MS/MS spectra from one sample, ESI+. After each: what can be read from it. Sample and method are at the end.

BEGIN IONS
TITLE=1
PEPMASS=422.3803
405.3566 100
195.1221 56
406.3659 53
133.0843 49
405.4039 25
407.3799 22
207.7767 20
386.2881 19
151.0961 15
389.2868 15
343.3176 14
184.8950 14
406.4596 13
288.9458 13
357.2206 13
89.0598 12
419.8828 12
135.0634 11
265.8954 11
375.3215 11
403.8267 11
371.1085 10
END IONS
Best ion formula, uncertain: C23H52NO5+. This scan alone may not settle the call. Elutes at 479 s.

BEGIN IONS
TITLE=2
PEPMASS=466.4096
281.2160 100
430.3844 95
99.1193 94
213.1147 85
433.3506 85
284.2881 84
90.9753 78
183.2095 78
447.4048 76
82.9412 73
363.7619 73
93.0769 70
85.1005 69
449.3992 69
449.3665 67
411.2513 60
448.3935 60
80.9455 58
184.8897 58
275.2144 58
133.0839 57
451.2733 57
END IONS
Best ion formula, uncertain: C25H56NO6+. This scan alone may not settle the call. Some main peaks are unassigned, so the spectrum may be mixed. Elutes at 481 s.

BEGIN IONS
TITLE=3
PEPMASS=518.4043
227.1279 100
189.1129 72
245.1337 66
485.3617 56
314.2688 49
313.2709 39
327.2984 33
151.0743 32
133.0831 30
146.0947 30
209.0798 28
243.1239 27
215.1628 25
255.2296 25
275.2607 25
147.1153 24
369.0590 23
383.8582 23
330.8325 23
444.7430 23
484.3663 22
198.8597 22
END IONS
Best ion formula, uncertain: C28H56NO7+. Elutes at 482 s.
Fragment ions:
147.1153: C11H15+
151.0743: C9H11O2+
189.1129: C9H17O4+
209.0798: C11H13O4+
215.1628: C12H23O3+
227.1279: C12H19O4+
243.1239: C12H19O5+
255.2296: C16H31O2+
313.2709: C19H37O3+
314.2688: C18H36NO3+
484.3663: C27H50NO6+ (loss of CH6O)

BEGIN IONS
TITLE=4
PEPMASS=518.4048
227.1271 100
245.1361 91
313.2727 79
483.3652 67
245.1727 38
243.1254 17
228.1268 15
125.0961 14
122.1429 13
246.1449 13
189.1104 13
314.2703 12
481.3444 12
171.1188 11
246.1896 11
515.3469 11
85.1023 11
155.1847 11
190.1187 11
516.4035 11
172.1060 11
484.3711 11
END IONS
Best ion formula, uncertain: C28H56NO7+. Elutes at 483 s.
Fragment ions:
85.1023: C6H13+
125.0961: C8H13O+
189.1104: C9H17O4+
227.1271: C12H19O4+
245.1361: C12H21O5+
245.1727: C13H25O4+
313.2727: C19H37O3+
314.2703: C18H36NO3+
483.3652: C28H51O6+ (loss of H2O + NH3)

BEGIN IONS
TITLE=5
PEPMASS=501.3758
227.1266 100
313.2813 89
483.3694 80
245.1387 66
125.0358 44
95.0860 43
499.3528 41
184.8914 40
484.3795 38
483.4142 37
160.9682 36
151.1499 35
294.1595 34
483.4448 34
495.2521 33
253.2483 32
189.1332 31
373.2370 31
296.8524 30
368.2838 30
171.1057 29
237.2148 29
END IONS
Best ion formula, uncertain: C28H53O7+. Another ion of the same compound would help confirm this. Some main peaks are unassigned, so the spectrum may be mixed. Elutes at 485 s.

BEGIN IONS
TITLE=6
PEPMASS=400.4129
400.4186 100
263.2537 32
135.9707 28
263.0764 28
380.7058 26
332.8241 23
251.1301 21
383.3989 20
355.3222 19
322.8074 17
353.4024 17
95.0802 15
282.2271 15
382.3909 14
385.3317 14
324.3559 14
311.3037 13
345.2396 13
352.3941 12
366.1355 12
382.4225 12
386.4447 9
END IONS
Best ion formula, uncertain: C25H54NO2+. This scan alone may not settle the call. Some main peaks are unassigned, so the spectrum may be mixed. Elutes at 487 s.

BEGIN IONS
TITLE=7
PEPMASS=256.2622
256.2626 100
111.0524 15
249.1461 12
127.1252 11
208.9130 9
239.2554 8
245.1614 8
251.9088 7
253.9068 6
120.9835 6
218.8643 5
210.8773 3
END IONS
Best ion formula, uncertain: C16H34NO+. This scan alone may not settle the call. Elutes at 493 s.

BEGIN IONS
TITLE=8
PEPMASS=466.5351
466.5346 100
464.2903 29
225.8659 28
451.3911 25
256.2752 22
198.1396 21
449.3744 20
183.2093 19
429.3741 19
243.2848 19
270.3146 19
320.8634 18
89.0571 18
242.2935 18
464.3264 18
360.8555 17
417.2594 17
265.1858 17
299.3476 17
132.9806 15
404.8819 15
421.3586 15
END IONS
Best ion formula, uncertain: C32H68N+. Some main peaks are unassigned, so the spectrum may be mixed. Elutes at 494 s.

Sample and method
Sample origin: Homo sapiens
Instrument: maXis
Treatment: personal products before study
Clinical group: healthy
Material: skin swab, Foot
Time: week 0.5
Method: C18 positive ESI, maXis Q-TOF
Project: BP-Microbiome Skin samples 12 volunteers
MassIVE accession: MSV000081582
